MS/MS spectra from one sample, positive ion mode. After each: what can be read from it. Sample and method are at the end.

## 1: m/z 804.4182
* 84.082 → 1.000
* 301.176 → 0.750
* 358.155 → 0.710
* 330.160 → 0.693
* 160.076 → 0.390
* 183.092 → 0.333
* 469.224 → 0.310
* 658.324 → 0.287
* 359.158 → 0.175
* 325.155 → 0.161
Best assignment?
Small ions: 84.082 C5H10N+. tR 683 s.

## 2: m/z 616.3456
* 528.330 → 1.000 C29H47NNaO6+ (C3H4O3 lost)
* 529.333 → 0.351
* 134.097 → 0.197 C9H12N+
* 530.335 → 0.049
* 526.352 → 0.031
* 234.149 → 0.029
* 527.355 → 0.027
* 262.143 → 0.026
* 616.351 → 0.023 precursor
* 135.100 → 0.017
What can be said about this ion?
Ion formula probably C32H51NNaO9+. This ion alone may not settle the call. tR 677 s.

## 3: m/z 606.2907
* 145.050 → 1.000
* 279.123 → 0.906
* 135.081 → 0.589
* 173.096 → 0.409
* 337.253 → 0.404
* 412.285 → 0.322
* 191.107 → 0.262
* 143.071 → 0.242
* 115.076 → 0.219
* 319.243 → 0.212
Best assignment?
Formula candidates: C31H44NO11+ (score 0.60, explains 91%). If C31H44NO11+: main product ions: 412.285 C26H38NO3+, 337.253 C24H33O+, 319.243 C24H31+, 279.123 C15H19O5+, 191.107 C12H15O2+, 173.096 C12H13O+, 145.050 C6H9O4+, 135.081 C9H11O+, 115.076 C6H11O2+. tR 676 s.

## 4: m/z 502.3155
* 413.266 → 1.000
* 339.269 → 0.498 C24H35O+
* 414.301 → 0.342 C26H40NO3+ (C3H4O3 lost)
* 76.040 → 0.333 C2H6NO2+
* 321.258 → 0.291 C24H33+
* 215.180 → 0.234 C16H23+
* 201.164 → 0.213 C15H21+
* 158.081 → 0.205 C7H12NO3+
* 185.133 → 0.185 C14H17+
* 414.263 → 0.153
What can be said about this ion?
Ion formula probably C29H44NO6+. This ion alone may not settle the call. tR 676 s.

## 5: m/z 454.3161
* 355.263 → 1.000 C24H35O2+ (CH9NO4 lost)
* 356.267 → 0.275
* 265.123 → 0.135
* 175.123 → 0.119
* 401.269 → 0.115 C25H37O4+ (2 H2O + NH3 lost)
* 105.071 → 0.103 C8H9+
* 263.107 → 0.102
* 88.040 → 0.096
* 313.274 → 0.087 C19H37O3+
* 337.253 → 0.067 C24H33O+
Annotation?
Ion C25H44NO6+, likely [M+NH4]+ of C25H40O6; structure open. tR 684 s.

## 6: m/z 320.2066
* 187.061 → 1.000
* 143.071 → 0.752
* 89.061 → 0.612 C4H9O2+
* 105.071 → 0.340 C8H9+
* 145.050 → 0.335 C6H9O4+
* 73.066 → 0.295 C4H9O+
* 115.076 → 0.223 C6H11O2+
* 143.107 → 0.192 C8H15O2+
* 71.087 → 0.097 C5H11+
* 159.065 → 0.096 C7H11O4+
Identity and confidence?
Ion C15H30NO6+, likely [M+NH4]+ of C15H26O6; structure open. tR 671 s.

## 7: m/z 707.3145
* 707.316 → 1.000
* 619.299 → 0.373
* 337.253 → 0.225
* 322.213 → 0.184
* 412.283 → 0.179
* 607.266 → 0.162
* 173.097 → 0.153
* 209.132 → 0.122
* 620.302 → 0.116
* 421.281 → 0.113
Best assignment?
Unknown. tR 684 s.

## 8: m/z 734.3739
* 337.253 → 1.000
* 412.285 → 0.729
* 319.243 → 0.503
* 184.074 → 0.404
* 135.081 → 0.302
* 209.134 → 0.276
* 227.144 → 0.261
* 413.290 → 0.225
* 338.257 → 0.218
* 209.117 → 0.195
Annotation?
Small ions: 135.081 C9H11O+. tR 682 s.

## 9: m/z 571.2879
* 395.256 → 1.000 C24H36NaO3+
* 484.304 → 0.919
* 227.083 → 0.583
* 485.314 → 0.327
* 213.128 → 0.319 C15H17O+
* 396.259 → 0.290
* 135.081 → 0.239 C9H11O+
* 173.096 → 0.188 C12H13O+
* 356.267 → 0.164
* 355.263 → 0.134
Best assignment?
Ion formula probably C30H44NaO9+. This ion alone may not settle the call. tR 665 s.

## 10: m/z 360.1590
* 70.066 → 1.000 C4H8N+
* 112.076 → 0.459 C6H10NO+
* 143.071 → 0.393
* 301.122 → 0.302 C21H17O2+ (C2H5NO lost)
* 97.102 → 0.247 C7H13+
* 115.076 → 0.236 C6H11O2+
* 131.050 → 0.218 C9H7O+
* 81.034 → 0.215 C5H5O+
* 314.129 → 0.193
* 358.282 → 0.189
Which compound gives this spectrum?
Ion formula probably C23H22NO3+. A better scan would help confirm this. tR 682 s.

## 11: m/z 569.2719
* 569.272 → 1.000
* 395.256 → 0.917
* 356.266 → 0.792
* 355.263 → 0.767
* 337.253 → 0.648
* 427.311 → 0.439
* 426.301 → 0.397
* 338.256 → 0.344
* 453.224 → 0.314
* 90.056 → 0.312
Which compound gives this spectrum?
Small ions: 90.056 C3H8NO2+. tR 680 s.

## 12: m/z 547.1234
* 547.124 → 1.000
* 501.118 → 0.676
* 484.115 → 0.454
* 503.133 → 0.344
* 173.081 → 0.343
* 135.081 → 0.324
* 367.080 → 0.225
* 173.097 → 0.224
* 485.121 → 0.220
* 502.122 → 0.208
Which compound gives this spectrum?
Small ions: 135.081 C9H11O+. tR 680 s.

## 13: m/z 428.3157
* 90.056 → 1.000 C3H8NO2+
* 337.253 → 0.799 C24H33O+ (C3H9NO2 lost)
* 413.159 → 0.623
* 115.076 → 0.543 C6H11O2+
* 412.284 → 0.538 C26H38NO3+ (CH4 lost)
* 105.070 → 0.508 C8H9+
* 100.113 → 0.457 C6H14N+
* 339.268 → 0.440 C24H35O+ (C3H7NO2 lost)
* 319.243 → 0.440 C24H31+
* 101.061 → 0.392 C5H9O2+
Identity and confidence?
[M+H-2H2O]+ of C27H45NO5; a weak lead is Ala-DCA, CC(NC(=O)CCC(C)C1CCC2C3CCC4CC(O)CCC4(C)C3CC(O)C12C)C(=O)O or something close to it. tR 669 s.

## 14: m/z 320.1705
* 187.061 → 1.000 C8H11O5+
* 143.071 → 0.522
* 89.061 → 0.440 C4H9O2+
* 145.050 → 0.309 C6H9O4+
* 105.071 → 0.271 C8H9+
* 73.066 → 0.195 C4H9O+
* 115.076 → 0.117 C6H11O2+
* 143.107 → 0.112 C8H15O2+
* 159.065 → 0.100 C7H11O4+
* 188.064 → 0.094
Annotation?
Ion formula probably C14H26NO7+. The call may need more than this one scan. tR 667 s.

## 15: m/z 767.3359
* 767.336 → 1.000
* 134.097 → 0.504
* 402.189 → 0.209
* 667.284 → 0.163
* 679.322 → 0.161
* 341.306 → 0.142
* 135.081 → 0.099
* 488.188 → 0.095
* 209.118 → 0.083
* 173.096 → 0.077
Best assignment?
Small ions: 135.081 C9H11O+, 134.097 C9H12N+. tR 678 s.

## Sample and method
Organism or sample type: Fusarium fujikuroi
Acquired on: Q Exactive
Study design: Fusarium fujikuroi was grown in high- or low-nitrogen ICI medium, with or without conditioned medium from Ralstonia solanacearum GMI1000 or its ralsolamycin-deficient ΔrmyA mutant. The study asks how the bacterial lipopeptide ralsolamycin changes fungal secondary metabolite production.
Material: culture extract
Treatment: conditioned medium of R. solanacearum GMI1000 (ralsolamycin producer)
Medium: high-nitrogen ICI medium (60 mM NH4NO3)
Dataset: Fusarium
